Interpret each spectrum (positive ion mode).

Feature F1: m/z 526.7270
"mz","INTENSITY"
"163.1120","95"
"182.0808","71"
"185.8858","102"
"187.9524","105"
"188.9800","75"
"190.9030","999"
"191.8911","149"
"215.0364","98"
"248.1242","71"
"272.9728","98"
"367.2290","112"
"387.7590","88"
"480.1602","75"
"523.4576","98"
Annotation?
Reads as inorganic or metal-containing ion. This scan alone may not settle the call. tR 9.0 min.

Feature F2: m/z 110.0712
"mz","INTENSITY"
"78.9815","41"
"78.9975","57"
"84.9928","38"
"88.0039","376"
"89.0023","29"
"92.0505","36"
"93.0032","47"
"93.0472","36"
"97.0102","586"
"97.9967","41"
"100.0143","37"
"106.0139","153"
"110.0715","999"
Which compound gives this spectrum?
Likely formula C5H7N3 ([M+H]+, ion C5H8N3+). tR 9.0 min.

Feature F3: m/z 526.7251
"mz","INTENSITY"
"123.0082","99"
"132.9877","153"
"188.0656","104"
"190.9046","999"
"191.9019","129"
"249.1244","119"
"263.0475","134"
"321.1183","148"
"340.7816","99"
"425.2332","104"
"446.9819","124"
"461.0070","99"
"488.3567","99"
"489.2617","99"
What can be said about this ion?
Reads as inorganic or metal-containing ion. This scan alone may not settle the call. tR 9.0 min.

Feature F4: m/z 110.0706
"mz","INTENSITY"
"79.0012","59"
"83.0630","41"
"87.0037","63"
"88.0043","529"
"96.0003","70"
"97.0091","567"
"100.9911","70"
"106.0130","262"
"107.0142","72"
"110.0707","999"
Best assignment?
Likely formula C5H7N3 ([M+H]+, ion C5H8N3+). tR 9.0 min.

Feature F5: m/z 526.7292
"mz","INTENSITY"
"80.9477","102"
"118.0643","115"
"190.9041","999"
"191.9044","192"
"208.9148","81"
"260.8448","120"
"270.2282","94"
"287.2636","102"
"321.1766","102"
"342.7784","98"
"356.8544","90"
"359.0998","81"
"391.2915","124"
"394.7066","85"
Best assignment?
Reads as inorganic or metal-containing ion. This scan alone may not settle the call. tR 9.0 min.

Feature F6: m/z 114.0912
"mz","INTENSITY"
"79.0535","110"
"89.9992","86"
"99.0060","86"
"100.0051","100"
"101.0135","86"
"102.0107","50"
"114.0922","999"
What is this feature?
The ion is C6H12NO+. tR 9.0 min.

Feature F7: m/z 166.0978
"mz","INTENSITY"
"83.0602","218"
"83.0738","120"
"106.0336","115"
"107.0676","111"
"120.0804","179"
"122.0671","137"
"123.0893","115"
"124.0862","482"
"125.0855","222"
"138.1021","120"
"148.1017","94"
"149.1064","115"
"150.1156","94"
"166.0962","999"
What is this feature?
Best ion formula, uncertain: C8H12N3O+. This scan alone may not settle the call. tR 9.1 min.

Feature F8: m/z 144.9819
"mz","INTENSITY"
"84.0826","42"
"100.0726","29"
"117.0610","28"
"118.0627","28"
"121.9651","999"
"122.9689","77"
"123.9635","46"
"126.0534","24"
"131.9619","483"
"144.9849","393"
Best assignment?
Reads as inorganic or metal-containing ion. tR 9.1 min.

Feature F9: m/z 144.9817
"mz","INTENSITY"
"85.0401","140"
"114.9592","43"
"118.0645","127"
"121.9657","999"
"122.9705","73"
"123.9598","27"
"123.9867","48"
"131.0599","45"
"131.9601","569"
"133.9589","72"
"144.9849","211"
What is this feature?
Reads as inorganic or metal-containing ion. tR 9.1 min.

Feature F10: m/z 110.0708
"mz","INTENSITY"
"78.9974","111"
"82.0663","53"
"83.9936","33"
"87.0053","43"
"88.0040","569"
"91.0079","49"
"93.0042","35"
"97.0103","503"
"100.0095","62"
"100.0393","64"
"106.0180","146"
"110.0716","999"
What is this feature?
Likely formula C5H7N3 ([M+H]+, ion C5H8N3+). tR 9.1 min.

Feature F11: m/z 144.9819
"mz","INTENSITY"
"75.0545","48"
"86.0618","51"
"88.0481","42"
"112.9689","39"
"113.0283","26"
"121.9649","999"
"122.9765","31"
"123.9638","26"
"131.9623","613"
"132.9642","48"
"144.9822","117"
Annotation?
Reads as inorganic or metal-containing ion. tR 9.1 min.

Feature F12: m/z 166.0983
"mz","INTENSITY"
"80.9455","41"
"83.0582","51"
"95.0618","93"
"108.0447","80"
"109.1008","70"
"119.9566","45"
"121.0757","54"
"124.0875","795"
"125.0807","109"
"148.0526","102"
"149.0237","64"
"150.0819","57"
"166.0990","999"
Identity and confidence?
Mass differences fit C2H2O to 124.0875. Fragments with one fitting formula: 109.1008 C8H13+, 108.0447 C6H6NO+. No formula scored well. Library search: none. tR 9.1 min.

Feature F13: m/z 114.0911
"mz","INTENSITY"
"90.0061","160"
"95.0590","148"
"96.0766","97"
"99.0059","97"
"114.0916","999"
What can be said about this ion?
The ion is C6H12NO+. tR 9.2 min.

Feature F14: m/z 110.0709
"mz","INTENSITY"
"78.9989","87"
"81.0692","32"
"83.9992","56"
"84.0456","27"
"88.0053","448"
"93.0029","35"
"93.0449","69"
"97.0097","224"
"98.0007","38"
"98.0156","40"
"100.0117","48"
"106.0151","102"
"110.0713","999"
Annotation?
Likely formula C5H7N3 ([M+H]+, ion C5H8N3+). tR 9.2 min.

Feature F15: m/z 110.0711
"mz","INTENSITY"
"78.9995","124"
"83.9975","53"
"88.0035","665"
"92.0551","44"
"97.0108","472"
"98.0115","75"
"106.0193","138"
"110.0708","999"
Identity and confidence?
Likely formula C5H7N3 ([M+H]+, ion C5H8N3+). tR 9.2 min.

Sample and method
Species named by the depositors: Homo sapiens
MS platform: maXis
Material: culture supernatant
Medium: reinforced clostridial medium
Method: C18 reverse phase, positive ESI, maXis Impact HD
Extract: SPE, 100% methanol elution
Setting: aerobic
Project: HMP cultures full set
Repository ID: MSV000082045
